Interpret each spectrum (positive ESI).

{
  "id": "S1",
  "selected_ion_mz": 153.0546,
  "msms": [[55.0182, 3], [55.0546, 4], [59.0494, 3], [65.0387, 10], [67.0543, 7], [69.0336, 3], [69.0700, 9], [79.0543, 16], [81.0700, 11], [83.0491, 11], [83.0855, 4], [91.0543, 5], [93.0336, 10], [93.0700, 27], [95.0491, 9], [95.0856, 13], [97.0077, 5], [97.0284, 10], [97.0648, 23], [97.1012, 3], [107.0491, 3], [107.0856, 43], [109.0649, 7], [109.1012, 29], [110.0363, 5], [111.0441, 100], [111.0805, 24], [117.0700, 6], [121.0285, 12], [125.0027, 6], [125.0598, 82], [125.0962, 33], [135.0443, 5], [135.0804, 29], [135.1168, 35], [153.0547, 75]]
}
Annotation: Likely formula C8H8O3 ([M+H]+, ion C8H9O3+). Confidence 0.75. Eluted at 15.5 min.
Annotated peaks: 153.0547 C8H9O3+ (precursor); 135.0443 C8H7O2+; 125.0598 C7H9O2+; 121.0285 C7H5O2+; 111.0441 C6H7O2+; 109.0649 C7H9O+; 97.0648 C6H9O+; 97.0284 C5H5O2+; 95.0491 C6H7O+; 93.0336 C6H5O+; 91.0543 C7H7+; 83.0491 C5H7O+; 81.0700 C6H9+; 79.0543 C6H7+; 69.0700 C5H9+; 67.0543 C5H7+; 65.0387 C5H5+; 55.0546 C4H7+

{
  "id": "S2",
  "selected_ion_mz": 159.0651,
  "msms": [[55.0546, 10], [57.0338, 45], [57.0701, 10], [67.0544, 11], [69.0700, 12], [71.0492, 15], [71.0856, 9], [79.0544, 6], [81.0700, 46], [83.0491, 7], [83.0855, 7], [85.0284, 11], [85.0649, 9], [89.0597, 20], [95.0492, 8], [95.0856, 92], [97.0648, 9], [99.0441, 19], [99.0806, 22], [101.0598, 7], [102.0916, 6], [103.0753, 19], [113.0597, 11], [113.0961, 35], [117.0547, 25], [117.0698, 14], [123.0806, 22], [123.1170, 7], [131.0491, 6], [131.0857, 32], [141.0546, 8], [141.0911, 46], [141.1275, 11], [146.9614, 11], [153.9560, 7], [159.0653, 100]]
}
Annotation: Likely formula C7H10O4 ([M+H]+, ion C7H11O4+). Confidence 0.84. Eluted at 15.5 min.
Annotated peaks: 159.0653 C7H11O4+ (precursor); 141.0546 C7H9O3+; 117.0547 C5H9O3+; 113.0597 C6H9O2+; 103.0753 C5H11O2+; 101.0598 C5H9O2+; 99.0441 C5H7O2+; 97.0648 C6H9O+; 95.0492 C6H7O+; 89.0597 C4H9O2+; 85.0649 C5H9O+; 85.0284 C4H5O2+; 83.0491 C5H7O+; 81.0700 C6H9+; 79.0544 C6H7+; 71.0856 C5H11+; 71.0492 C4H7O+; 69.0700 C5H9+; 67.0544 C5H7+; 57.0701 C4H9+; 57.0338 C3H5O+; 55.0546 C4H7+

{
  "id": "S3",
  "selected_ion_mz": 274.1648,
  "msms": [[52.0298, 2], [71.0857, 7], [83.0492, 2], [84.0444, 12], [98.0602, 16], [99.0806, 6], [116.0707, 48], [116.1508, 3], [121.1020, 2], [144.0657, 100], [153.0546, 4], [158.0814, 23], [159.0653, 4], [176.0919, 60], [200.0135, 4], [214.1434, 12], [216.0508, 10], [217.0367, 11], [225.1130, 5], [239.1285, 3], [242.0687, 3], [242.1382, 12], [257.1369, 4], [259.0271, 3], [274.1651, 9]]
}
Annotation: Likely Glu-C8:0, CCCCCCCC(=O)NC(CCC(=O)O)C(=O)O or a close isomer (C13H23NO5, [M+H]+). Confidence 0.74. Eluted at 15.5 min.
Annotated peaks: 274.1651 C13H24NO5+ (precursor); 242.1382 C12H20NO4+; 225.1130 C12H17O4+; 214.1434 C11H20NO3+; 176.0919 C7H14NO4+; 159.0653 C7H11O4+; 158.0814 C7H12NO3+; 144.0657 C6H10NO3+; 116.0707 C5H10NO2+; 99.0806 C6H11O+; 98.0602 C5H8NO+; 84.0444 C4H6NO+; 71.0857 C5H11+

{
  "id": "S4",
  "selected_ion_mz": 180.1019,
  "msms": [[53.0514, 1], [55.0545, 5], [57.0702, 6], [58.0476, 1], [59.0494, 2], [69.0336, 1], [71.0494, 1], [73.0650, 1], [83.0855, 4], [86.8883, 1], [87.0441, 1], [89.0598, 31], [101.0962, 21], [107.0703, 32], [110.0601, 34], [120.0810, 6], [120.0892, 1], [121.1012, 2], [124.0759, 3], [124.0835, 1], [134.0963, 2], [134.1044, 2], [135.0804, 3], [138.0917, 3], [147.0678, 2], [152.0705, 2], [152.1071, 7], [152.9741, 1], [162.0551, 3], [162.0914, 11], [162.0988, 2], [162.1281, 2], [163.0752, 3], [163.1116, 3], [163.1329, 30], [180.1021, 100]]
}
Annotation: Likely formula C10H13NO2 ([M+H]+, ion C10H14NO2+). Confidence 0.83. Eluted at 15.4 min.
Annotated peaks: 180.1021 C10H14NO2+ (precursor); 163.0752 C10H11O2+; 162.0914 C10H12NO+; 152.1071 C9H14NO+; 152.0705 C8H10NO2+; 138.0917 C8H12NO+; 135.0804 C9H11O+; 134.0963 C9H12N+; 124.0759 C7H10NO+; 120.0810 C8H10N+; 110.0601 C6H8NO+; 83.0855 C6H11+; 69.0336 C4H5O+; 59.0494 C3H7O+; 57.0702 C4H9+; 55.0545 C4H7+

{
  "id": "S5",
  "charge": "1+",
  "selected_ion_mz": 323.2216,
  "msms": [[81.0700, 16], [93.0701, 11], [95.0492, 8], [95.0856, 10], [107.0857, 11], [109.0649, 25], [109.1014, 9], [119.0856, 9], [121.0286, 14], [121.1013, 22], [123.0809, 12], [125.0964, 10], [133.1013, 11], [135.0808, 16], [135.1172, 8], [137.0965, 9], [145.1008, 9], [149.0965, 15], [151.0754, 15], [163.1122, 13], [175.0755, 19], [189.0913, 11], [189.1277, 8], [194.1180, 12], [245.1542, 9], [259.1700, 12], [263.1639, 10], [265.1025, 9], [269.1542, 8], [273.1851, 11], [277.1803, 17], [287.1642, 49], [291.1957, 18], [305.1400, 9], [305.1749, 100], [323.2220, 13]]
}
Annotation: Likely formula C19H30O4 ([M+H]+, ion C19H31O4+). Confidence 0.79. Eluted at 15.4 min.
Annotated peaks: 323.2220 C19H31O4+ (precursor); 291.1957 C18H27O3+; 277.1803 C17H25O3+; 273.1851 C18H25O2+; 263.1639 C16H23O3+; 259.1700 C17H23O2+; 245.1542 C16H21O2+; 189.1277 C13H17O+; 175.0755 C11H11O2+; 163.1122 C11H15O+; 151.0754 C9H11O2+; 149.0965 C10H13O+; 145.1008 C11H13+; 137.0965 C9H13O+; 135.1172 C10H15+; 135.0808 C9H11O+; 133.1013 C10H13+; 125.0964 C8H13O+; 123.0809 C8H11O+; 121.0286 C7H5O2+; 119.0856 C9H11+; 109.1014 C8H13+; 109.0649 C7H9O+; 107.0857 C8H11+; 95.0856 C7H11+; 95.0492 C6H7O+; 93.0701 C7H9+; 81.0700 C6H9+

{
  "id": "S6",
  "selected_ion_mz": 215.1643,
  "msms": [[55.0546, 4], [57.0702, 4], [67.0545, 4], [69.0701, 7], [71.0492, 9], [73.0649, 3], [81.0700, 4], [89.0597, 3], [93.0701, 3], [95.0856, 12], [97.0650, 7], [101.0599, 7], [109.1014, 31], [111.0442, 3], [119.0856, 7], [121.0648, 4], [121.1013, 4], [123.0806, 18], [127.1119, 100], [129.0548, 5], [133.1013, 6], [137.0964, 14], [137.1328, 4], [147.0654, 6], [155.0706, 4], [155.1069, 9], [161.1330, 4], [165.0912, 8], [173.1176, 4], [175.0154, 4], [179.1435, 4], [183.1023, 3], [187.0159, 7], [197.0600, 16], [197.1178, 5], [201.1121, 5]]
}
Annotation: Likely formula C12H22O3 ([M+H]+, ion C12H23O3+). Confidence 0.89. Eluted at 15.4 min.
Annotated peaks: 155.1069 C9H15O2+; 137.0964 C9H13O+; 133.1013 C10H13+; 129.0548 C6H9O3+; 127.1119 C8H15O+; 119.0856 C9H11+; 109.1014 C8H13+; 101.0599 C5H9O2+; 97.0650 C6H9O+; 95.0856 C7H11+; 81.0700 C6H9+; 71.0492 C4H7O+; 69.0701 C5H9+; 67.0545 C5H7+; 57.0702 C4H9+

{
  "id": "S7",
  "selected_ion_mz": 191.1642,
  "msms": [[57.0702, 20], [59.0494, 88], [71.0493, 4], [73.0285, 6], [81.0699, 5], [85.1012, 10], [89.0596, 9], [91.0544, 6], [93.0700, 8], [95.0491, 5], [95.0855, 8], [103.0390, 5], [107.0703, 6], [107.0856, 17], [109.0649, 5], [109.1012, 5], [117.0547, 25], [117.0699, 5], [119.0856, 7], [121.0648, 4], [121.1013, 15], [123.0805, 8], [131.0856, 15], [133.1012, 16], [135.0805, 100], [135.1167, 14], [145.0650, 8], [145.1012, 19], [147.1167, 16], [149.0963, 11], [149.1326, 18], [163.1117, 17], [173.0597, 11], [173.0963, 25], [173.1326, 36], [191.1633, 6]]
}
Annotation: Likely formula C10H22O3 ([M+H]+, ion C10H23O3+). Some main peaks are unassigned, so the spectrum may be mixed. Eluted at 15.5 min.

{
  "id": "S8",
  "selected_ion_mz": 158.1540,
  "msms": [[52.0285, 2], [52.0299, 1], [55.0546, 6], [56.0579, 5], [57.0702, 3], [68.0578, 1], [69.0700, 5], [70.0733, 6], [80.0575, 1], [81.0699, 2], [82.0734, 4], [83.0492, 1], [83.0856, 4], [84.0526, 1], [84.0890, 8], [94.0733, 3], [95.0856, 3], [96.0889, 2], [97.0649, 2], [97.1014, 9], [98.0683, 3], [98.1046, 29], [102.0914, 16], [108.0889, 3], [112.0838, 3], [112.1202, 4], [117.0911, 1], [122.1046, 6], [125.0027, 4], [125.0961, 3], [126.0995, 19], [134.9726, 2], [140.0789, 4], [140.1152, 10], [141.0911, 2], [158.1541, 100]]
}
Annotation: Likely formula C9H19NO ([M+H]+, ion C9H20NO+). Eluted at 15.4 min.

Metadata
Source given for the study: environmental samples
Study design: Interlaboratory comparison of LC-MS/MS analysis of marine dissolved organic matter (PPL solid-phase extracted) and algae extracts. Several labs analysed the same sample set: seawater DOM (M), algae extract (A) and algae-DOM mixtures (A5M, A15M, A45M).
Extract: PPL solid-phase extraction
Material: algae extract
Method: laboratory 24
Project: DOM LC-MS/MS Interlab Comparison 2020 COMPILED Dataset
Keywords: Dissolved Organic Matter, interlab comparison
